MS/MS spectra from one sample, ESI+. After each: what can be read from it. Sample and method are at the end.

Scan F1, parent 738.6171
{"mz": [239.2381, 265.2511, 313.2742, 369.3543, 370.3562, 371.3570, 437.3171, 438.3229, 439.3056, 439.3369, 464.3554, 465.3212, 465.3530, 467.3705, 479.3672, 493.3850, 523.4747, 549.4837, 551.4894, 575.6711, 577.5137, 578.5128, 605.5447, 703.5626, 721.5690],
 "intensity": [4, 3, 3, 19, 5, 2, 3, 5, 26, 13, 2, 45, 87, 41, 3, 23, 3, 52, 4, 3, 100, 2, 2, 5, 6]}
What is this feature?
Best ion formula, uncertain: C44H84NO7+. Retention 484 s.
Annotated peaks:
- m/z 577.5137 C37H69O4+
- m/z 549.4837 C35H65O4+
- m/z 493.3850 C30H53O5+
- m/z 467.3705 C28H51O5+
- m/z 439.3056 C25H43O6+
- m/z 438.3229 C25H44NO5+

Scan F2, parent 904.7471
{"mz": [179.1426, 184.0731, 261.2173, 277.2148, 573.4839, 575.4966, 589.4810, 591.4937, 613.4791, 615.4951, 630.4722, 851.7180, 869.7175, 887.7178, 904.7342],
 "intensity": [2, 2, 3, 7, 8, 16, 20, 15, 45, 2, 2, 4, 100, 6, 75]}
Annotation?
Best ion formula, uncertain: C55H102NO8+. Retention 484 s.
Annotated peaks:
- m/z 869.7175 C55H97O7+ loss of H2O + NH3
- m/z 591.4937 C37H67O5+
- m/z 589.4810 C37H65O5+
- m/z 573.4839 C37H65O4+
- m/z 277.2148 C18H29O2+

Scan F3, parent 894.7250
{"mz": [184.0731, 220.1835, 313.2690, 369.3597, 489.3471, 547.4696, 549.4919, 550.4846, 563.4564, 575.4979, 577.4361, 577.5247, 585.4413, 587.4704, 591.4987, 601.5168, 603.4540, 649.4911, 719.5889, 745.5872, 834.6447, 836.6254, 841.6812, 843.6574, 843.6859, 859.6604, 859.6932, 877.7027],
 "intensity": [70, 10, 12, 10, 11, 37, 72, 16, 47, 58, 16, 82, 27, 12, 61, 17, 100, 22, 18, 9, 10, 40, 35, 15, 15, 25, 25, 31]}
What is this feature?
Mass differences fit NH3 to 877.7027, H2O + NH3 to 859.6932. No confident formula. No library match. Retention 486 s.

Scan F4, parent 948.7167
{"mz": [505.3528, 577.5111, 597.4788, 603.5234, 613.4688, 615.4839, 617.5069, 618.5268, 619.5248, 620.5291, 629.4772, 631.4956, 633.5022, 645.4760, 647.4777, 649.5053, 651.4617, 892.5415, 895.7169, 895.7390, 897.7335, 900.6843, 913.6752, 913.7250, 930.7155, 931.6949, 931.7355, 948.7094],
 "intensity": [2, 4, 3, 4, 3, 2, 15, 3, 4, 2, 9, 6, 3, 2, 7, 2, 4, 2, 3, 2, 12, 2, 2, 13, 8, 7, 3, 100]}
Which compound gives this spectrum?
Mass differences fit NH3 to 931.6949, H2O to 930.7155. No confident formula. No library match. Retention 490 s.

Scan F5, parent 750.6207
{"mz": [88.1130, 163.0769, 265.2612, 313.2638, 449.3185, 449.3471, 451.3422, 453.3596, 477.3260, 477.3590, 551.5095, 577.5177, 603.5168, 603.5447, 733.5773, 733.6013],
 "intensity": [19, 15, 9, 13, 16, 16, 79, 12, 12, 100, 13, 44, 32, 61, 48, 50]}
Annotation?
Best ion formula, uncertain: C45H84NO7+. Estimated probability 0.81. Retention 491 s.
Annotated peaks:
- m/z 733.6013 C45H81O7+ loss of NH3
- m/z 603.5447 C43H71O+
- m/z 577.5177 C37H69O4+
- m/z 477.3590 C29H49O5+
- m/z 453.3596 C27H49O5+
- m/z 451.3422 C27H47O5+
- m/z 449.3471 C24H49O7+
- m/z 88.1130 C5H14N+

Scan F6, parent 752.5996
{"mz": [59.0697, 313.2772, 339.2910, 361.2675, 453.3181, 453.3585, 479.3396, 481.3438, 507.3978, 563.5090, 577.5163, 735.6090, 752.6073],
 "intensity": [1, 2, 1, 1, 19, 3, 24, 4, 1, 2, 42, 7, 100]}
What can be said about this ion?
Best ion formula, uncertain: C44H82NO8+. Retention 491 s.
Annotated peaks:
- m/z 752.6073 C44H82NO8+ precursor
- m/z 577.5163 C37H69O4+
- m/z 479.3396 C28H47O6+
- m/z 453.3585 C27H49O5+
- m/z 453.3181 C26H45O6+

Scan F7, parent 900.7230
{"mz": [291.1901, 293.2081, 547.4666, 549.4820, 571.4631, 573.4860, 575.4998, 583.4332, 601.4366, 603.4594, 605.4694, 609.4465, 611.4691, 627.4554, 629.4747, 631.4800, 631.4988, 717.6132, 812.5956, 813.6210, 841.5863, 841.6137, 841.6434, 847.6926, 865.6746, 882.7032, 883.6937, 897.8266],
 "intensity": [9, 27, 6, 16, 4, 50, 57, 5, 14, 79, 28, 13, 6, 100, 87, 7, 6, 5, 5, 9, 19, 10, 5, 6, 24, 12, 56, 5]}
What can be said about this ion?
The ion is C55H98NO8+. Retention 507 s.

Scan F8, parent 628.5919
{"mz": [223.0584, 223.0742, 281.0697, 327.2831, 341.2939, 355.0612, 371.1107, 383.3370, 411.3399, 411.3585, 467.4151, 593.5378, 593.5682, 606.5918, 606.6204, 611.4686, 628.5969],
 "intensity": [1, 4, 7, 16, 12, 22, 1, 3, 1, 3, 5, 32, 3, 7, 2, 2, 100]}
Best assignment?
The ion is C40H79NNaO2+. This ion alone may not settle the call. Retention 519 s.

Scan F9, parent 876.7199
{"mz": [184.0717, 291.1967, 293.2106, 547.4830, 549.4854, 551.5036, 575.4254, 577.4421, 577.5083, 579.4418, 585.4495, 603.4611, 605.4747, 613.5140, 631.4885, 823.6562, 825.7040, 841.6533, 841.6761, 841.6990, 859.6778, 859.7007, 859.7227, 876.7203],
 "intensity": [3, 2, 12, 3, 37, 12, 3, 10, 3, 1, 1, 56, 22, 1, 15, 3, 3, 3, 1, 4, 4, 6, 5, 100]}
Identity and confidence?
Best ion formula, uncertain: C53H98NO8+. Retention 523 s.
Annotated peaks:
- m/z 876.7203 C53H98NO8+ precursor
- m/z 859.7007 C53H95O8+ loss of NH3
- m/z 631.4885 C39H67O6+
- m/z 605.4747 C37H65O6+
- m/z 603.4611 C37H63O6+
- m/z 577.4421 C35H61O6+
- m/z 575.4254 C35H59O6+
- m/z 551.5036 C35H67O4+
- m/z 549.4854 C35H65O4+
- m/z 293.2106 C18H29O3+

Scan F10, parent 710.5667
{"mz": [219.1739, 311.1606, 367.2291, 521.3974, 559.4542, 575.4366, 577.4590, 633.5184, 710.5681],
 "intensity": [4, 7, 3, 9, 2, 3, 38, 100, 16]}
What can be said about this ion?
Formula candidates: C38H81NO8P+ 0.38. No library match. Retention 524 s.

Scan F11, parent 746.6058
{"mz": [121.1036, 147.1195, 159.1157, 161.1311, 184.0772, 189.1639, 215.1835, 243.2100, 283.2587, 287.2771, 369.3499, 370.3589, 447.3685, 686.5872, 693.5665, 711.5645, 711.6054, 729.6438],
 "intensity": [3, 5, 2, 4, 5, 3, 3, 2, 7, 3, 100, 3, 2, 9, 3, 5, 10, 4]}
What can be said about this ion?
Probably CE 22:6;O2, C49H76O4, as [M+NH4]+. Estimated probability 0.79. Retention 527 s.
Annotated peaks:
- m/z 711.5645 C49H75O3+ loss of H2O + NH3
- m/z 686.5872 C47H76NO2+ loss of C2H4O2
- m/z 369.3499 C27H45+

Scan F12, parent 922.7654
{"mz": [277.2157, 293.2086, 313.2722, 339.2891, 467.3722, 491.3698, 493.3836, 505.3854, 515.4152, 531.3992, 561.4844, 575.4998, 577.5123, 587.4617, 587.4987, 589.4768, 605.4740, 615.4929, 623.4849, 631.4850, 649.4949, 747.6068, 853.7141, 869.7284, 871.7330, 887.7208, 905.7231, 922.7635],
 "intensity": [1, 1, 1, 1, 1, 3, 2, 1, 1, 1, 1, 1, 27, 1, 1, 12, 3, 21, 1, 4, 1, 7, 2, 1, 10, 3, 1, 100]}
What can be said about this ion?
Best ion formula, uncertain: C55H104NO9+. Retention 528 s.

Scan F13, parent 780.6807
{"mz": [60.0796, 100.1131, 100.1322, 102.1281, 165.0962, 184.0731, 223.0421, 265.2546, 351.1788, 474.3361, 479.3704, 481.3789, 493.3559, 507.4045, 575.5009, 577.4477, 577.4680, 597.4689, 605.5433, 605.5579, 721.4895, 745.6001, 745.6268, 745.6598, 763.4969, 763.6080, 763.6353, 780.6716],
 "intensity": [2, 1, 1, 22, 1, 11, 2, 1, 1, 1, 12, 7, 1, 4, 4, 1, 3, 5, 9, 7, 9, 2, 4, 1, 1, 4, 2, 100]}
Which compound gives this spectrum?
By mass alone: 102.1281 C6H16N+, 60.0796 C3H10N+. No confident formula. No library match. Retention 530 s.

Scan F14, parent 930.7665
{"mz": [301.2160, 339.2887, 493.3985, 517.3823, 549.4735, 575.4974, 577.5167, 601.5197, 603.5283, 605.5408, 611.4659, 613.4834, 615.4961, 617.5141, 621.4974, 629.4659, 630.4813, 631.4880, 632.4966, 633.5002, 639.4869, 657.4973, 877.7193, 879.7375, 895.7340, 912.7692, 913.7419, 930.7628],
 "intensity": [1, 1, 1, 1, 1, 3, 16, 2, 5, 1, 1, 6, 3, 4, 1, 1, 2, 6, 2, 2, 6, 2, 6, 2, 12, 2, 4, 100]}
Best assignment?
Mass differences fit NH3 to 913.7419, H2O + NH3 to 895.7340. No confident formula. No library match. Retention 533 s.

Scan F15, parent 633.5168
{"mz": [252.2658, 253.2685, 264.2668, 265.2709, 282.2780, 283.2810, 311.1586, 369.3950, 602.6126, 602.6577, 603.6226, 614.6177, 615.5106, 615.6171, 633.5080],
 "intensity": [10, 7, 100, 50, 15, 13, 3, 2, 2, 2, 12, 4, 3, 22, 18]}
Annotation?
Best ion formula, uncertain: C38H69N2O5+. Estimated probability 0.77. Retention 537 s.
Annotated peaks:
- m/z 282.2780 C18H36NO+
- m/z 264.2668 C18H34N+

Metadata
Organism or sample type: Homo sapiens
Run details: time: visit 1; clinical group: metabolic syndrome; material: plasma
Study: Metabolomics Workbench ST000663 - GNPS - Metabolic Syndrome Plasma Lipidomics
